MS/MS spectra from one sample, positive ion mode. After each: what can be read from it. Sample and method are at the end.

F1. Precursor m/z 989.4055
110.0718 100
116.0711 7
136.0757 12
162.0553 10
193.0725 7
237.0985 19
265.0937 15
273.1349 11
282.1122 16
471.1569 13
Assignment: Small ions: 116.0711 C5H10NO2+, 110.0718 C5H8N3+. Often a marker: 110.0718 (histidine immonium); isomers are possible. No formula scored well. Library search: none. RT = 31.5 min

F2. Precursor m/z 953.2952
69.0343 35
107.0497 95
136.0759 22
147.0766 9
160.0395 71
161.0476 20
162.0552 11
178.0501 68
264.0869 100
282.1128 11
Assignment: Small ions: 147.0766 C5H11N2O3+, 107.0497 C7H7O+, 69.0343 C4H5O+. No formula scored well. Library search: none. RT = 31.5 min

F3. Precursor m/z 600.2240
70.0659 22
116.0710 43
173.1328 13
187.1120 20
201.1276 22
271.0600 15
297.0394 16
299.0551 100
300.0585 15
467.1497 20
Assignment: Small ions: 116.0710 C5H10NO2+, 70.0659 C4H8N+. Often a marker: 70.0659 (proline immonium); isomers are possible. No formula scored well. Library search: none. RT = 31.5 min

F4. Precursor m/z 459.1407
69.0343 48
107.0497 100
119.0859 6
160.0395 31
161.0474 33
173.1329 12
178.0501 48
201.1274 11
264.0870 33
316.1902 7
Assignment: Small ions: 119.0859 C9H11+, 107.0497 C7H7O+, 69.0343 C4H5O+. No formula scored well. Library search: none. RT = 31.5 min

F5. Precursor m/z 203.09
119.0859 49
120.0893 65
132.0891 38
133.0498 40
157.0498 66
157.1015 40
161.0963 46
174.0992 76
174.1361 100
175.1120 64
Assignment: Small ions: 157.1015 C12H13+, 119.0859 C9H11+. No formula scored well. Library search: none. RT = 31.5 min

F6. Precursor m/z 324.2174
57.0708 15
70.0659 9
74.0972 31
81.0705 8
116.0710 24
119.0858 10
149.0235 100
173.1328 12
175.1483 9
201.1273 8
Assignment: Small ions: 119.0858 C9H11+, 116.0710 C5H10NO2+, 81.0705 C6H9+, 74.0972 C4H12N+, 70.0659 C4H8N+, 57.0708 C4H9+. No formula scored well. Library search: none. RT = 31.5 min

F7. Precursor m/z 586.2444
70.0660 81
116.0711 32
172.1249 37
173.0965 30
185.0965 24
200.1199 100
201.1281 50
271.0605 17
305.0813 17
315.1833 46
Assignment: Small ions: 116.0711 C5H10NO2+, 70.0660 C4H8N+. Often a marker: 70.0660 (proline immonium); isomers are possible. No formula scored well. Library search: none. RT = 31.5 min

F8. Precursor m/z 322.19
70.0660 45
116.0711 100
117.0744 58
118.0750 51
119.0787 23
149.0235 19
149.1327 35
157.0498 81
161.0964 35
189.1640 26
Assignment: Small ions: 149.1327 C11H17+, 116.0711 C5H10NO2+, 70.0660 C4H8N+. Often a marker: 70.0660 (proline immonium); isomers are possible. No formula scored well. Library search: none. RT = 31.5 min

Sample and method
Source: Aspergillus aculeatus
Mass spectrometer: Q Exactive
Dataset: FAC-MS A terreus
Keywords: FAC-MS
